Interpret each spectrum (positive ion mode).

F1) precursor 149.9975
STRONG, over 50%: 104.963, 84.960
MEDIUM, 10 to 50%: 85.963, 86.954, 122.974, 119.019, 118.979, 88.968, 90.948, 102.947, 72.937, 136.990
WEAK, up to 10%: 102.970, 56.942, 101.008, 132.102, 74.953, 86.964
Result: Reads as inorganic or metal-containing ion. Estimated probability 0.80. Observed at 588 s.

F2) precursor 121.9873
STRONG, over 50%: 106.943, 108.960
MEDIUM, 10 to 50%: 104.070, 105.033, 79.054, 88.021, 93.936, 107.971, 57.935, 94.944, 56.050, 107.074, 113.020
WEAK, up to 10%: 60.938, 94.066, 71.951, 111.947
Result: Reads as inorganic or metal-containing ion. This scan alone may not settle the call. Estimated probability 0.78. Observed at 587 s.

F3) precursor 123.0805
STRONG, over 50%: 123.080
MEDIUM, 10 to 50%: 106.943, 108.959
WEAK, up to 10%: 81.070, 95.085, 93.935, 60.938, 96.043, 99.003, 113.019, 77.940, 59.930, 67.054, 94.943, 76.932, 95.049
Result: C8H11O+; most likely C8H10O as [M+H]+. No structure assigned. Observed at 591 s.

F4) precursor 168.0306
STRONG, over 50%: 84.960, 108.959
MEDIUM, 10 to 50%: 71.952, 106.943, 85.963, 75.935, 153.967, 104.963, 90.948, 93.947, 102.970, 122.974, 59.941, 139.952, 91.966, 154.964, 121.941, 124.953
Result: Reads as inorganic or metal-containing ion. Estimated probability 0.80. Observed at 591 s.

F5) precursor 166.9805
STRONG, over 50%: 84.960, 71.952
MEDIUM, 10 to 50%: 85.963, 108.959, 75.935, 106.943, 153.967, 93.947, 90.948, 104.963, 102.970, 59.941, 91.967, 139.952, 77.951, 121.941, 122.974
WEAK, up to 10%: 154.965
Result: Reads as inorganic or metal-containing ion. Estimated probability 0.80. Observed at 588 s.

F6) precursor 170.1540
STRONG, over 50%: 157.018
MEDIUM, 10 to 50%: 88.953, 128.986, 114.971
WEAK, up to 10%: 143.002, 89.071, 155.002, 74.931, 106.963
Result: The ion is C10H20NO+. This scan alone may not settle the call. Much of the strong signal is not assigned to this ion. Observed at 588 s.

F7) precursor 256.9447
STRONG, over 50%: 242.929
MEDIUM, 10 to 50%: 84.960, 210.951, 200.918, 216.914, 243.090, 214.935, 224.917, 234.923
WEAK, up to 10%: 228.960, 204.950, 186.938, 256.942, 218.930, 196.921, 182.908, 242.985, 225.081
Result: Reads as inorganic or metal-containing ion. Estimated probability 0.80. Observed at 587 s.

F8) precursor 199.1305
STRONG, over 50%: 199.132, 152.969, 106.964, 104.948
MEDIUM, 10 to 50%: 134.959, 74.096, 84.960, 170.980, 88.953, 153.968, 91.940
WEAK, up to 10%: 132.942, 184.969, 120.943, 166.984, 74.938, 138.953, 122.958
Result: Reads as inorganic or metal-containing ion. Estimated probability 0.80. Observed at 588 s.

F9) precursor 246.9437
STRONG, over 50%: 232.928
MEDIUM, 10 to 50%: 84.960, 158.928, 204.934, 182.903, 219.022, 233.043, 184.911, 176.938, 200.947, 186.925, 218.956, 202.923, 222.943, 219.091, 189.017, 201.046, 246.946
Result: Reads as inorganic or metal-containing ion. Estimated probability 0.80. Observed at 587 s.

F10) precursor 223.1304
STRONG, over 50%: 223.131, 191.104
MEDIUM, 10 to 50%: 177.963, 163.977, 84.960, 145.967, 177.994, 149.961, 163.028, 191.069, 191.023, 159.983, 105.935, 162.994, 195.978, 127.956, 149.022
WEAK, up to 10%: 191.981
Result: Tentative composition C11H20NaO3+. This ion alone may not settle the call. Much of the strong signal is not assigned to this ion. Observed at 587 s.

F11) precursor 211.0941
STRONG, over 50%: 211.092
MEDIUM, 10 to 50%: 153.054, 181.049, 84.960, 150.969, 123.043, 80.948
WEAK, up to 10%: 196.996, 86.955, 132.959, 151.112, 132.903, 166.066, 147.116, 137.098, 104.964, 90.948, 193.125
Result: Unknown. Observed at 588 s.

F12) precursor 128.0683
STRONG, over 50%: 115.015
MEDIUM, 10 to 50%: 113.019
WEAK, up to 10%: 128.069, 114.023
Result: The ion is C4H11NNaO2+. This ion alone may not settle the call. Much of the strong signal is not assigned to this ion. Observed at 588 s.

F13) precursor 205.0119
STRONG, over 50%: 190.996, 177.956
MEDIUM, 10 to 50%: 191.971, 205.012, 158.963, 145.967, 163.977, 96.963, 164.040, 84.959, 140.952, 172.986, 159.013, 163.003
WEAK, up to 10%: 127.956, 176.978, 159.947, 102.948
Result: Reads as inorganic or metal-containing ion. Estimated probability 0.80. Observed at 589 s.

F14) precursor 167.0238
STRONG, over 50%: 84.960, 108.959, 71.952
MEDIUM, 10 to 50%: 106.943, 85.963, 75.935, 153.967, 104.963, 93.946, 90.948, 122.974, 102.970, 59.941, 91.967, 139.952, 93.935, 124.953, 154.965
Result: Reads as inorganic or metal-containing ion. Estimated probability 0.80. Observed at 592 s.

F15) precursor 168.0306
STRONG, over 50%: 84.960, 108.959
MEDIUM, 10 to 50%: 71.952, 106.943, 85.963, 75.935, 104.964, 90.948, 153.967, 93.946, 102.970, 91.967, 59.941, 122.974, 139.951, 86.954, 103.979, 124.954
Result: Reads as inorganic or metal-containing ion. Estimated probability 0.80. Observed at 587 s.

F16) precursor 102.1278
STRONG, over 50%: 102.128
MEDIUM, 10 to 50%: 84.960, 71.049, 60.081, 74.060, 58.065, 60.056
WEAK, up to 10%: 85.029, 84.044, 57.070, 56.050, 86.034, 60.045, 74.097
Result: The ion is C6H16N+. Observed at 589 s.

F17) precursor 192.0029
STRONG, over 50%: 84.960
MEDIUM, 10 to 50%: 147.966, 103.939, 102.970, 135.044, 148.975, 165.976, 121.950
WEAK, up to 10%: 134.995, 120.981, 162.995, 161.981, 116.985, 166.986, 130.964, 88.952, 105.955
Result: Reads as inorganic or metal-containing ion. Estimated probability 0.80. Observed at 590 s.

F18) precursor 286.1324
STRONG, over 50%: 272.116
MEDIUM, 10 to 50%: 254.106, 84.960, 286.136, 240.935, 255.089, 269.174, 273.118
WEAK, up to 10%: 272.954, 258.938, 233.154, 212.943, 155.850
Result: Mass differences fit CH5N to 255.089, CH4O to 254.106. Observed at 588 s.

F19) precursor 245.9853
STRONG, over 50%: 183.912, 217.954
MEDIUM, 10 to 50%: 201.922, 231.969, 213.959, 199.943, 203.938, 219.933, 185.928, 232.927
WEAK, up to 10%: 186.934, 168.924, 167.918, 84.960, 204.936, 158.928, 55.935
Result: Reads as inorganic or metal-containing ion. Estimated probability 0.80. Observed at 591 s.

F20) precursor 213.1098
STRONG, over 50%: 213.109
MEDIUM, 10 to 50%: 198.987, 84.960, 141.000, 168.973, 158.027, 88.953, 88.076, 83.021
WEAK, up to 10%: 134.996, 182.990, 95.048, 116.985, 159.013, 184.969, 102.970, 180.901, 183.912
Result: Tentative composition C9H18NaO4+. The call may need more than this one scan. Much of the strong signal is not assigned to this ion. Observed at 590 s.

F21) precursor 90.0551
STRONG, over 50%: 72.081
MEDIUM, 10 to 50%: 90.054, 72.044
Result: The ion is C3H8NO2+. Much of the strong signal is not assigned to this ion. Observed at 588 s.

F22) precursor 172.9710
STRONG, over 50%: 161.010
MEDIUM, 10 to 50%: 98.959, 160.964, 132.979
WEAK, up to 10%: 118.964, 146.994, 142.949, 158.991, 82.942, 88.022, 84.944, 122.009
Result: Reads as inorganic or metal-containing ion. Estimated probability 0.80. Observed at 590 s.

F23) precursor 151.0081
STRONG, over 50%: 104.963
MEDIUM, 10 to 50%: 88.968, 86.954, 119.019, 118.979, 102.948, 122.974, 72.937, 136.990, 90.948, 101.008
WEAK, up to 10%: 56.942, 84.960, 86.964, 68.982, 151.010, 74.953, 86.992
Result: Reads as inorganic or metal-containing ion. Estimated probability 0.80. Observed at 590 s.

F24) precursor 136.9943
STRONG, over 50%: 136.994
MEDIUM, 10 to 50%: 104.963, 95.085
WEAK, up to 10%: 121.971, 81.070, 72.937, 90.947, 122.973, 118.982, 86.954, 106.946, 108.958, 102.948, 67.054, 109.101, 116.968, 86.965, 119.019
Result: Reads as inorganic or metal-containing ion. Estimated probability 0.80. Observed at 592 s.

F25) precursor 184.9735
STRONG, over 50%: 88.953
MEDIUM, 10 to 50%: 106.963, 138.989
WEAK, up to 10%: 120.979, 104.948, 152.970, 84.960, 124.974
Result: Reads as inorganic or metal-containing ion. Estimated probability 0.80. Observed at 590 s.

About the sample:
Organism or sample type: Mus musculus
MS platform: Q Exactive HF
Sample metadata: material: pancreatic islets
Title: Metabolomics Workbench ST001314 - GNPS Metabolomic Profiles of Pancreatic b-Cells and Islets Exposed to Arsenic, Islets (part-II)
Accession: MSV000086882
